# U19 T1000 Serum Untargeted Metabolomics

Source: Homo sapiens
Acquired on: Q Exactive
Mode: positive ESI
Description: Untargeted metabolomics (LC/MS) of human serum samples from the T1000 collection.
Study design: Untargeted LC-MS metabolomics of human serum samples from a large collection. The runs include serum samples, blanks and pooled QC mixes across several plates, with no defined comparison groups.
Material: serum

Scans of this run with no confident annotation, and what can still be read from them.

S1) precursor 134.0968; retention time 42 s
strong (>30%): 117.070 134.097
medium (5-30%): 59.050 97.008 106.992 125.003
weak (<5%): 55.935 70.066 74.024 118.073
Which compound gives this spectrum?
Ion formula probably C9H12N+.

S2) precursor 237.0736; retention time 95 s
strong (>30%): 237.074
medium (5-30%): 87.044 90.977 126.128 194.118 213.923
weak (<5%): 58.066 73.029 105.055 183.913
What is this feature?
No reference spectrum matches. No formula scored well. By mass alone: 105.055 C4H9O3+, 87.044 C4H7O2+, 73.029 C3H5O2+, 58.066 C3H8N+.

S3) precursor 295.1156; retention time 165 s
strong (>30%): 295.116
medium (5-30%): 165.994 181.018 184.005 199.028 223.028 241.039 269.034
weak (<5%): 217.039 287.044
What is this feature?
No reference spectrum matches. No formula scored well.

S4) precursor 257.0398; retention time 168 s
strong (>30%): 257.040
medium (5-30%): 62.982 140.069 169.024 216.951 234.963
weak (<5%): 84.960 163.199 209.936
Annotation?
Likely inorganic or metal-containing ion.
